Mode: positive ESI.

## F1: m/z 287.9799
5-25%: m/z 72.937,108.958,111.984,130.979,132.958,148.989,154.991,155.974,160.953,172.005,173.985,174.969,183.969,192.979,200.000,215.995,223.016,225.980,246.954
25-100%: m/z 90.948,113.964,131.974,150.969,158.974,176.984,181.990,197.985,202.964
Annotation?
Likely inorganic or metal-containing ion. Elutes at 107 s.

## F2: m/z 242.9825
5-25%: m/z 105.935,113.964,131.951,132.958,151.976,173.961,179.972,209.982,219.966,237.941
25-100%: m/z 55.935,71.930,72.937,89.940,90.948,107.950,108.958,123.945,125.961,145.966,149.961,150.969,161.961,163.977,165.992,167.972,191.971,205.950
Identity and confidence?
Likely inorganic or metal-containing ion. Elutes at 52 s.

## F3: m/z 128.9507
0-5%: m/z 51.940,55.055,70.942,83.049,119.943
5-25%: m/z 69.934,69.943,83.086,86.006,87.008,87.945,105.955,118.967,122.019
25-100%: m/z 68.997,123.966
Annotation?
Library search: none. No confident formula. Elutes at 129 s.

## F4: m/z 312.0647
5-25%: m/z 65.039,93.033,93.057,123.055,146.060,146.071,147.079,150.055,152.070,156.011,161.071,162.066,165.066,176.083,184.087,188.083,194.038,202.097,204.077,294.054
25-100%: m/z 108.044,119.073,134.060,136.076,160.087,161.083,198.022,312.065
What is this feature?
Tentatively N4-acetyl-5-hydroxysulfamethoxazole*, CC(=O)Nc1ccc(S(=O)(=O)Nc2cc(CO)on2)cc1 (C12H13N3O5S, [M+H]+). Elutes at 152 s.
Ranked candidates for C12H13N3O5S [M+H]+: N4-acetyl-5-hydroxysulfamethoxazole*, CC(=O)Nc1ccc(S(=O)(=O)Nc2cc(CO)on2)cc1, p=63% | something else, p=37%
Fragment ions: 65.039 C5H5+ | 93.033 C6H5O+ | 93.057 C6H7N+• | 108.044 C6H6NO+ | 119.073 C8H9N+• | 123.055 C6H7N2O+ | 134.060 C8H8NO+ | 136.076 C8H10NO+ | 146.060 C9H8NO+ | 146.071 C8H8N3+ | 147.079 C8H9N3+• | 150.055 C8H8NO2+ | 152.070 C8H10NO2+ | 156.011 C6H6NO2S+ | 160.087 C9H10N3+ | 161.071 C9H9N2O+ | 161.083 C10H11NO+• | 162.066 C8H8N3O+ | 165.066 C8H9N2O2+ | 184.087 C11H10N3+ | 194.038 C8H8N3OS+ | 198.022 C8H8NO3S+ | 202.097 C11H12N3O+ | 204.077 C10H10N3O2+ | 294.054 C12H12N3O4S+ | 312.065 C12H14N3O5S+ precursor

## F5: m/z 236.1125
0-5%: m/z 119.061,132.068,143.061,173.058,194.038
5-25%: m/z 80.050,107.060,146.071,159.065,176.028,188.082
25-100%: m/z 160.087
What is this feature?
Ion formula C9H18NO6+; adduct and structure open. A better scan would help confirm this. Some main peaks are unassigned, so the spectrum may be mixed. Elutes at 182 s.

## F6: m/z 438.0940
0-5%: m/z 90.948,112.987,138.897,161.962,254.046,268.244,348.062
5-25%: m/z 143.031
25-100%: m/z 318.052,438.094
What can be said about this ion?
Tentatively Cc1cc(NS(=O)(=O)c2ccc(NC3OC(CO)C(O)C(O)C3O)cc2)no1 (C16H21N3O8S, [M+Na]+). Another ion of the same compound would help confirm this. Elutes at 133 s.
Fragment ions: 143.031 C4H8NaO4+ | 318.052 C12H13N3NaO4S+ | 348.062 C13H15N3NaO5S+ | 438.094 C16H21N3NaO8S+ precursor

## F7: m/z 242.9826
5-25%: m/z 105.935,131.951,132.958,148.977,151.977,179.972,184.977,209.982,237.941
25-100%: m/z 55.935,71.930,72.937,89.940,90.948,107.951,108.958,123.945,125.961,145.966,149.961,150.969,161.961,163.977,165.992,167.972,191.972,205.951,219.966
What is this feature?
Likely inorganic or metal-containing ion. Elutes at 92 s.

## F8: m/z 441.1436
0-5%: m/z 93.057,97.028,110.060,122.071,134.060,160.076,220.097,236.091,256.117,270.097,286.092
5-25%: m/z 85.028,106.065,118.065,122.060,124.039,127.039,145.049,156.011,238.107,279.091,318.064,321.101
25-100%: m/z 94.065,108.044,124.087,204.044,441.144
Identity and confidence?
[M+H]+ of C18H24N4O7S, probably Cc1cc(C)nc(NS(=O)(=O)c2ccc(NC3OC(CO)C(O)C(O)C3O)cc2)n1. Class: Benzene and substituted derivatives. Elutes at 53 s.
Ranked candidates for C18H24N4O7S [M+H]+: Cc1cc(C)nc(NS(=O)(=O)c2ccc(NC3OC(CO)C(O)C(O)C3O)cc2)n1, p=72% | something else, p=28%
Fragment ions: 85.028 C4H5O2+ | 94.065 C6H8N+ | 97.028 C5H5O2+ | 106.065 C7H8N+ | 108.044 C6H6NO+ | 118.065 C8H8N+ | 122.060 C7H8NO+ | 122.071 C6H8N3+ (*Nc1nc(C)cc(C)n1) | 124.039 C6H6NO2+ | 124.087 C6H10N3+ (*Nc1nc(C)cc(C)n1) | 127.039 C6H7O3+ | 134.060 C8H8NO+ | 145.049 C6H9O4+ | 156.011 C6H6NO2S+ | 160.076 C10H10NO+ | 220.097 C12H14NO3+ | 238.107 C12H16NO4+ | 256.117 C12H18NO5+ (*c1ccc(NC2OC(CO)C(O)C(O)C2O)cc1) | 279.091 C12H15N4O2S+ (*Nc1ccc(S(=O)(=O)Nc2nc(C)cc(C)n2)cc1) | 286.092 C12H16NO7+ | 318.064 C12H16NO7S+ (*S(=O)(=O)c1ccc(NC2OC(CO)C(O)C(O)C2O)cc1) | 321.101 C14H17N4O3S+ | 441.144 C18H25N4O7S+ precursor

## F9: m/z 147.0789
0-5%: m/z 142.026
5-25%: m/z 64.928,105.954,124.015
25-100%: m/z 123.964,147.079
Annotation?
Likely inorganic or metal-containing ion. Elutes at 182 s.

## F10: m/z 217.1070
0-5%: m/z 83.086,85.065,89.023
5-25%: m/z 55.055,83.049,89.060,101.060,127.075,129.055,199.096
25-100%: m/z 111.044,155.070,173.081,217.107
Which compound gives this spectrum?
Tentatively Lactone G (AA-DEG), O=C1CCCCC(=O)OCCOCCO1 (C10H16O5, [M+H]+). Elutes at 167 s.
Ranked candidates for C10H16O5 [M+H]+: Lactone G (AA-DEG), O=C1CCCCC(=O)OCCOCCO1, p=62% | something else, p=38%
Fragment ions: 55.055 C4H7+ | 83.049 C5H7O+ | 83.086 C6H11+ | 89.060 C4H9O2+ | 101.060 C5H9O2+ | 111.044 C6H7O2+ | 127.075 C7H11O2+ | 129.055 C6H9O3+ | 155.070 C8H11O3+ | 173.081 C8H13O4+ | 199.096 C10H15O4+ | 217.107 C10H17O5+ precursor

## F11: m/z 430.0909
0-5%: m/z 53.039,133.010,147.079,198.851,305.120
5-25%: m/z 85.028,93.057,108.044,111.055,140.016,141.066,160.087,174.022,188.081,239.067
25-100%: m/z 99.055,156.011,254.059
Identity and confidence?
[M+H]+ of C16H19N3O9S, probably Cc1cc(N(C2OC(C(=O)O)C(O)C(O)C2O)S(=O)(=O)c2ccc(N)cc2)no1. Elutes at 143 s.
Ranked candidates for C16H19N3O9S [M+H]+: Cc1cc(N(C2OC(C(=O)O)C(O)C(O)C2O)S(=O)(=O)c2ccc(N)cc2)no1, p=71% | Cc1cc(N(C(=O)C2OC(O)C(O)C(O)C2O)S(=O)(=O)c2ccc(N)cc2)no1, p=4% | something else, p=25%
Fragment ions: 85.028 C4H5O2+ | 99.055 C4H7N2O+ | 108.044 C6H6NO+ | 111.055 C5H7N2O+ | 133.010 C8H5S+ | 140.016 C6H6NOS+ | 141.066 C6H9N2O2+ | 156.011 C6H6NO2S+ (*S(=O)(=O)c1ccc(N)cc1) | 160.087 C9H10N3+ | 174.022 C6H8NO3S+ | 188.081 C10H10N3O+ | 239.067 C10H11N2O5+ | 254.059 C10H12N3O3S+ (*N(c1cc(C)on1)S(=O)(=O)c1ccc(N)cc1)

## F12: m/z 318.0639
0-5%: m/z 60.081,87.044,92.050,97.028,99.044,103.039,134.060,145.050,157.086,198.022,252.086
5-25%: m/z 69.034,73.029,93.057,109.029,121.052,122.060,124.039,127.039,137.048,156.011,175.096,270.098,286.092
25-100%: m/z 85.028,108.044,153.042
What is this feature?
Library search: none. Formula candidates: C12H16NO7S+ 0.84; C15H13ClN3O3+ 0.15. The first would be C12H15NO7S as [M+H]+. Assuming C12H16NO7S+: peaks explained: 286.092 C12H16NO7+, 270.098 C12H16NO6+, 157.086 C8H13O3+, 156.011 C6H6NO2S+, 127.039 C6H7O3+, 124.039 C6H6NO2+, 122.060 C7H8NO+, 109.029 C6H5O2+, 108.044 C6H6NO+, 92.050 C6H6N+, 85.028 C4H5O2+, 73.029 C3H5O2+, 69.034 C4H5O+. Neutral losses: C6H10O5 to 156.011. Elutes at 135 s.

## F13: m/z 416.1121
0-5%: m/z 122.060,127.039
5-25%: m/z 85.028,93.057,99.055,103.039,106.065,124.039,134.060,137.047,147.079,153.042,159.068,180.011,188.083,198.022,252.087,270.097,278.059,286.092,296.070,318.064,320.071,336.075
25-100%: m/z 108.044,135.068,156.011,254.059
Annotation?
Tentatively Cc1cc(NS(=O)(=O)c2ccc(NC3OC(CO)C(O)C(O)C3O)cc2)no1 (C16H21N3O8S, [M+H]+). Elutes at 133 s.
Ranked candidates for C16H21N3O8S [M+H]+: Cc1cc(NS(=O)(=O)c2ccc(NC3OC(CO)C(O)C(O)C3O)cc2)no1, p=63% | something else, p=37%
Fragment ions: 85.028 C4H5O2+ | 99.055 C4H7N2O+ | 103.039 C4H7O3+ | 106.065 C7H8N+ | 108.044 C6H6NO+ | 122.060 C7H8NO+ | 124.039 C6H6NO2+ | 127.039 C6H7O3+ | 134.060 C8H8NO+ | 135.068 C8H9NO+• | 153.042 C7H7NO3+• | 156.011 C6H6NO2S+ | 180.011 C8H6NO2S+ | 188.083 C10H10N3O+ | 198.022 C8H8NO3S+ | 252.087 C12H14NO5+ | 254.059 C10H12N3O3S+ | 270.097 C12H16NO6+ | 278.059 C12H12N3O3S+ | 286.092 C12H16NO7+ | 296.070 C12H14N3O4S+ | 318.064 C12H16NO7S+ | 336.075 C12H18NO8S+

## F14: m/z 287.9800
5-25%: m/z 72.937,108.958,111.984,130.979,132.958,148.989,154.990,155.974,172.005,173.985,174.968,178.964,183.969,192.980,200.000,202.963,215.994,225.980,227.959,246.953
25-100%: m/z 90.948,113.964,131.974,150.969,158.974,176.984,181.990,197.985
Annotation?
Likely inorganic or metal-containing ion. Elutes at 67 s.

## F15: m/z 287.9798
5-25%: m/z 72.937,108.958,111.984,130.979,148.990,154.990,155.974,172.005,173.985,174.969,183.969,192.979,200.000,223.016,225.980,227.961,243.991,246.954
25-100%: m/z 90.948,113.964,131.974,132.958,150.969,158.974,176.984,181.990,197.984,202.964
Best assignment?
Likely inorganic or metal-containing ion. Elutes at 147 s.

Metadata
Organism: Homo sapiens
Instrument: Q Exactive
Study design: Plasma and cerebrospinal fluid from people with HIV-associated neurocognitive disorder were analysed on a Q Exactive with three different LC columns (C8, C18, polar C18). The design is a column comparison test rather than a biological comparison.
Preparation in this study: Positive mode LC-MS/MS on Q Exactive with C8, C18 or polar C18 columns.
Method: positive mode, C18 column, Q Exactive
Data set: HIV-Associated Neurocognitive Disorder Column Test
Keywords: HIV, plasma, CSF, C18, C18 polar
